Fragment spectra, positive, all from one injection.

spec = Spectrum(title=1, collision_energy=30, z="1+", precursor_mz=187.1260, mzs=[69.9662,81.0707,83.0862,88.0222,89.9406,109.0657,111.0810,116.9525,119.9513,123.0804,125.0966,141.0914,144.9983,151.0749,169.0870,170.0966,172.9927,187.1273], intensities=[9,5,17,98,5,11,5,7,8,14,8,5,6,6,5,7,23,100], annotation=["","C6H9+ (loss of C3H10N2S)","C6H11+ (loss of C3H8N2S)","C3H6NS+ (loss of C6H13N)","","","","","","","","","","","","","","precursor"])
Assignment: C9H19N2S+; most likely C9H18N2S as [M+H]+. No structure assigned. Observed at 6.7 min.
Chance of each structure for C9H18N2S [M+H]+: 3-cyclohexyl-1,1-dimethylthiourea, CN(C)C(=S)NC1CCCCC1 (0.45) | other (0.55)

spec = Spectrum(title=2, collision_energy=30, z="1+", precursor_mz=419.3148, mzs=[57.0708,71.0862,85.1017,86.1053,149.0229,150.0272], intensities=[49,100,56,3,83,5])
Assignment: By mass alone: 85.1017 C6H13+, 71.0862 C5H11+. Observed at 6.7 min.

spec = Spectrum(title=3, collision_energy=30, z="1+", precursor_mz=199.1800, mzs=[58.0659,69.0707,72.0452,74.0970,83.0862,95.0863,100.0759,106.9641,107.0859,111.0443,123.0803,135.0818,139.0755,152.9700,153.0903,181.0870,182.1919,199.1803], intensities=[6,10,10,100,9,7,34,8,8,10,9,10,7,9,8,12,14,72], annotation=["C3H8N+ (loss of C8H15NO)","C5H9+ (loss of C6H14N2O)","C3H6NO+ (loss of C8H17N)","C4H12N+ (loss of C7H11NO)","C6H11+ (loss of C5H12N2O)","C7H11+ (loss of C4H12N2O)","C5H10NO+ (loss of C6H13N)","","C8H11+ (loss of C3H12N2O)","","","","","","","","","precursor"])
Assignment: C11H23N2O+; most likely C11H22N2O as [M+H]+. No structure assigned. Class: Organic carbonic acids and derivatives. Observed at 6.7 min.
Chance of each structure for C11H22N2O [M+H]+: 3-cyclohexyl-1,1-diethylurea, CCN(CC)C(=O)NC1CCCCC1 (0.42) | 3-(cyclopentylmethyl)-1,1-diethylurea, CCN(CC)C(=O)NCC1CCCC1 (0.06) | other (0.52)

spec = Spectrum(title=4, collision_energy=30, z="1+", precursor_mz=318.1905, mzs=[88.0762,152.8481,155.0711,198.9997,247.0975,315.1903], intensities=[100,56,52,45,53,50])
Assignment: Tentative composition C15H28NO6+. Some main peaks are unassigned, so the spectrum may be mixed. Observed at 6.7 min.

spec = Spectrum(title=5, collision_energy=30, z="1+", precursor_mz=262.1643, mzs=[84.9604,97.0654,101.0602,113.0602,116.0710,120.0812,123.0816,149.0594,158.0343,167.0699,169.0864,181.0866,185.0807,199.0982,209.0829,215.9126,227.0922,244.0643], intensities=[24,35,54,24,27,40,40,24,24,28,100,38,45,35,24,38,53,24], annotation=["","C6H9O+ (loss of C6H15NO4)","C5H9O2+ (loss of C7H15NO3)","C6H9O2+ (loss of C6H15NO3)","","","C8H11O+ (loss of C4H13NO4)","C9H9O2+ (loss of C3H15NO3)","","C9H11O3+ (loss of C3H13NO2)","C9H13O3+ (loss of C3H11NO2)","C10H13O3+ (loss of C2H11NO2)","C9H13O4+ (loss of C3H11NO)","","","","",""])
Assignment: Tentative composition C12H24NO5+. Observed at 6.7 min.

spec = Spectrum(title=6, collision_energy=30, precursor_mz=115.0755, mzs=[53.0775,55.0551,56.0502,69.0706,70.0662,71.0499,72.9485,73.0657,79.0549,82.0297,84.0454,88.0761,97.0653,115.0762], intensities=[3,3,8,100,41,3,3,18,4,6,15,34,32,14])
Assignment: Precursor loses H2O to 97.0653, C2H2O to 73.0657, CH2O2 to 69.0706. By mass alone: 97.0653 C6H9O+, 73.0657 C4H9O+, 69.0706 C5H9+, 56.0502 C3H6N+. Observed at 6.7 min.

spec = Spectrum(title=7, collision_energy=30, precursor_mz=116.0707, mzs=[56.0502,69.0708,70.0663,71.0499,72.0452,73.0656,84.0455,84.9605,88.0763,97.0654,99.0443,102.9707,105.0297,116.0709], intensities=[17,67,90,13,41,14,37,100,82,22,6,6,4,69], annotation=["C3H6N+ (loss of C2H4O2)","","C4H8N+ (loss of CH2O2)","C4H7O+ (loss of CH3NO)","C3H6NO+ (loss of C2H4O)","C4H9O+ (loss of HNCO)","C4H6NO+ (loss of CH4O)","","C4H10NO+ (loss of CO)","","C5H7O2+ (loss of NH3)","","","precursor"])
Assignment: C5H10NO2+; most likely C5H9NO2 as [M+H]+. No structure assigned. Observed at 6.7 min.

spec = Spectrum(title=8, collision_energy=30, z="1+", precursor_mz=159.1126, mzs=[70.0294,72.0451,113.0606,114.0553,159.1137], intensities=[3,100,2,50,28], annotation=["","C3H6NO+ (loss of C4H9NO)","","C5H8NO2+ (loss of C2H7N)","precursor"])
Assignment: [M+H]+ of C7H14N2O2; a weak lead is N,N-dimethylmorpholine-4-carboxamide, CN(C)C(=O)N1CCOCC1 or something close to it. Observed at 6.8 min.
Chance of each structure for C7H14N2O2 [M+H]+: N,N-dimethylmorpholine-4-carboxamide, CN(C)C(=O)N1CCOCC1 (0.40) | other (0.60)

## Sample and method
Sample origin: Homo sapiens
Acquired on: Agilent 6545 QTOF
Strain: MDA-MB-231
Genotype: control (empty vector)
Extract: 80% methanol
Material: breast cancer cells
Run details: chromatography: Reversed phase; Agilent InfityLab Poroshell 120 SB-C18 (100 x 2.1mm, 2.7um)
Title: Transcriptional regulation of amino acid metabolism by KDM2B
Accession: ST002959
